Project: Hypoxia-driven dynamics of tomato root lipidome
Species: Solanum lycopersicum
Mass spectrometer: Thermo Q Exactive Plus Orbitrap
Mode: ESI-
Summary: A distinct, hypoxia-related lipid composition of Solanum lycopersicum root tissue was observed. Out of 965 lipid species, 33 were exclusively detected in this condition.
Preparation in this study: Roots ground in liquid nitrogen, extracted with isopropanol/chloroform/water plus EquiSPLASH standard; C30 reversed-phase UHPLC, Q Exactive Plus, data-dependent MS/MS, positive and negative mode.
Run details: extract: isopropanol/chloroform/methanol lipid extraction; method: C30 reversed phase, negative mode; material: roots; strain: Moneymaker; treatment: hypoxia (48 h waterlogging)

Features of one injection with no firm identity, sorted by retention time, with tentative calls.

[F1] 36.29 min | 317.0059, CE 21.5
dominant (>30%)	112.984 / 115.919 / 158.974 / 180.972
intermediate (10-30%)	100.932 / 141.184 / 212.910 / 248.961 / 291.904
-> Likely inorganic or metal-containing ion. Estimated probability 0.80.

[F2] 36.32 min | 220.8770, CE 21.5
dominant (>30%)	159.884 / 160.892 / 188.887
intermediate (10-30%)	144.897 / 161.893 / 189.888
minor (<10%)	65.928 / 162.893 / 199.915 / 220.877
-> Likely inorganic or metal-containing ion. Estimated probability 0.80.

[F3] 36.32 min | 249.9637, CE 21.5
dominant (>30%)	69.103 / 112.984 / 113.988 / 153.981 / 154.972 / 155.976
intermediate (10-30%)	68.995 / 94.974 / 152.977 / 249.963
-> Likely inorganic or metal-containing ion. Estimated probability 0.80.

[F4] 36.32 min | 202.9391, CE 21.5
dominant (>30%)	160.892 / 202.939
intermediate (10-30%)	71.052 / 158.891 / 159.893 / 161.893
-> Likely inorganic or metal-containing ion. Estimated probability 0.80.

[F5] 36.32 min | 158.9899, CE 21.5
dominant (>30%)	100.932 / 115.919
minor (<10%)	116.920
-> Likely inorganic or metal-containing ion. Estimated probability 0.80. The spectrum may be mixed.

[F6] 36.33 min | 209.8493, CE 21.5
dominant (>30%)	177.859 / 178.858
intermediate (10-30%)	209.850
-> Likely inorganic or metal-containing ion. Estimated probability 0.65.

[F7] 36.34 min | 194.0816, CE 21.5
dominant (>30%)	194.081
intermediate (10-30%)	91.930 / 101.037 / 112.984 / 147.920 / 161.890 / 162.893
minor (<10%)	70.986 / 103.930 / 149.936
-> Likely inorganic or metal-containing ion. A better scan would help confirm this. Estimated probability 0.78. The spectrum may be mixed.

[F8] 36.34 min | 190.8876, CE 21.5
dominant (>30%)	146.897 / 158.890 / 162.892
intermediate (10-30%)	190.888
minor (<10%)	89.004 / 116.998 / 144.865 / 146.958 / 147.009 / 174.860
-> Likely inorganic or metal-containing ion. Estimated probability 0.80.

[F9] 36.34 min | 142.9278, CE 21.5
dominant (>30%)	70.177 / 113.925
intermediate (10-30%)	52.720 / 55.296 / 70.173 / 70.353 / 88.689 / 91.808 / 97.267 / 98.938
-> Likely inorganic or metal-containing ion. A better scan would help confirm this. Estimated probability 0.78. The spectrum may be mixed.

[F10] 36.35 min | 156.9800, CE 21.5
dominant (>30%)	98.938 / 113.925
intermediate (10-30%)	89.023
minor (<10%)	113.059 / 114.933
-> Likely inorganic or metal-containing ion. Estimated probability 0.80.

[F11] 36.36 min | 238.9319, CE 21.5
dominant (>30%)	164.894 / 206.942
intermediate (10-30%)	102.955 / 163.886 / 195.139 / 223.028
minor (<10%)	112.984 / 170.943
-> Likely inorganic or metal-containing ion. Estimated probability 0.80.

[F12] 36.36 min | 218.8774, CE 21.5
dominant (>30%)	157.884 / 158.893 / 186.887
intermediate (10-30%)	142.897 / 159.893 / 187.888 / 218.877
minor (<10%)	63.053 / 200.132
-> Likely inorganic or metal-containing ion. Estimated probability 0.80.

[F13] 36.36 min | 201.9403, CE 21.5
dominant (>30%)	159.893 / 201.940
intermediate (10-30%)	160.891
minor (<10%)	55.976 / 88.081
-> Likely inorganic or metal-containing ion. Estimated probability 0.65.

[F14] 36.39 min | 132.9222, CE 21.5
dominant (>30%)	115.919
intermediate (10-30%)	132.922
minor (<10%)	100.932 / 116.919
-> Likely inorganic or metal-containing ion. A better scan would help confirm this. Estimated probability 0.78.

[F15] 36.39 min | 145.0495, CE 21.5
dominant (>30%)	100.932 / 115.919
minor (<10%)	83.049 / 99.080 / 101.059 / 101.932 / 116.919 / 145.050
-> Likely inorganic or metal-containing ion. Estimated probability 0.80. The spectrum may be mixed.

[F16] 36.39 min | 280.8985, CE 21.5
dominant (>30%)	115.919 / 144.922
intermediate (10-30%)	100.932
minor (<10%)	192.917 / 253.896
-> Likely inorganic or metal-containing ion. Estimated probability 0.80.

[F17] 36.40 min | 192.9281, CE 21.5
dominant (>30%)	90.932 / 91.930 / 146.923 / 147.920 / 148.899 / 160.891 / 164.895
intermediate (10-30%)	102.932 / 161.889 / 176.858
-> Likely inorganic or metal-containing ion. Estimated probability 0.80. The spectrum may be mixed.

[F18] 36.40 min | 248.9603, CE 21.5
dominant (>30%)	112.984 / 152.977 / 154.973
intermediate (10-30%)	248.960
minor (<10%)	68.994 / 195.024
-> Likely inorganic or metal-containing ion. Estimated probability 0.80.

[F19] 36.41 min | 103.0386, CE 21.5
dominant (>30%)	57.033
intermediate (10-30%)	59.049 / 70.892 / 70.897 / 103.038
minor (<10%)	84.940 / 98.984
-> Losses from the precursor: CO2 to 59.049, CH2O2 to 57.033.

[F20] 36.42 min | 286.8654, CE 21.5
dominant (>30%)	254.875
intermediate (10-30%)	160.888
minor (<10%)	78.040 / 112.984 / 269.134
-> Likely inorganic or metal-containing ion. A better scan would help confirm this. Estimated probability 0.78.

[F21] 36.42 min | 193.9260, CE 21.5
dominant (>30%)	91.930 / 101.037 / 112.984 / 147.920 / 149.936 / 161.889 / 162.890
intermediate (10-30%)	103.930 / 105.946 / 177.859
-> Likely inorganic or metal-containing ion. Estimated probability 0.80. The spectrum may be mixed.

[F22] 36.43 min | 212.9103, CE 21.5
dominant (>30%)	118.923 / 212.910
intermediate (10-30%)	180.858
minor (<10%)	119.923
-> Likely inorganic or metal-containing ion. Estimated probability 0.80.

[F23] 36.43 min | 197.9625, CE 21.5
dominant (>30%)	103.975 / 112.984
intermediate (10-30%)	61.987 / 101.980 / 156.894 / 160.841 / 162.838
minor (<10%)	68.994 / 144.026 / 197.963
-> Likely inorganic or metal-containing ion. Estimated probability 0.80.

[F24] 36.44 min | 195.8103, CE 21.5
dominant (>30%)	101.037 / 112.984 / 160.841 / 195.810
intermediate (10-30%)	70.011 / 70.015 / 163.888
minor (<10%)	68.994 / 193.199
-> Likely inorganic or metal-containing ion. Estimated probability 0.80.

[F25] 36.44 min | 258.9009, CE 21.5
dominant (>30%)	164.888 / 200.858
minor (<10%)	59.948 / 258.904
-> Likely inorganic or metal-containing ion. A better scan would help confirm this. Estimated probability 0.78.

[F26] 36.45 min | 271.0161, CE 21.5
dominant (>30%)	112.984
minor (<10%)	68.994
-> Likely inorganic or metal-containing ion. Estimated probability 0.80.

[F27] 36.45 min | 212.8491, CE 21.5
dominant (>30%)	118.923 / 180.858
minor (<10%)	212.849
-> Likely inorganic or metal-containing ion. Estimated probability 0.80. The spectrum may be mixed.

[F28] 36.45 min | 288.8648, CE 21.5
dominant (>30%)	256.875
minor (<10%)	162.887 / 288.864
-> Likely inorganic or metal-containing ion. A better scan would help confirm this. Estimated probability 0.78.

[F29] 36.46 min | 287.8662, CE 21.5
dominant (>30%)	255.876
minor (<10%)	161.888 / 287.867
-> Likely inorganic or metal-containing ion. A better scan would help confirm this. Estimated probability 0.78.

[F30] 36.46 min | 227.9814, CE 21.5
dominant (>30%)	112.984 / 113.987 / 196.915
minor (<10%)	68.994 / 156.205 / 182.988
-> Likely inorganic or metal-containing ion. Estimated probability 0.80.

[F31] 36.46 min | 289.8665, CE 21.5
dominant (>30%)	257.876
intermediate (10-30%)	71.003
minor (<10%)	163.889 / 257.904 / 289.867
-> Likely inorganic or metal-containing ion. A better scan would help confirm this. Estimated probability 0.78.

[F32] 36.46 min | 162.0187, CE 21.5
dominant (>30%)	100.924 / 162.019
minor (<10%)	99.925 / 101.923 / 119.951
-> Likely inorganic or metal-containing ion. Estimated probability 0.80. The spectrum may be mixed.

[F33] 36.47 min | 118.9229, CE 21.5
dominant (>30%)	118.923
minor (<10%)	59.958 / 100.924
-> Likely inorganic or metal-containing ion. A better scan would help confirm this. Estimated probability 0.78. The spectrum may be mixed.

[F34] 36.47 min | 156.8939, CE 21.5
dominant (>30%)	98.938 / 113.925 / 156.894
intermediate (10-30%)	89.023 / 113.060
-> Likely inorganic or metal-containing ion. Estimated probability 0.80. The spectrum may be mixed.
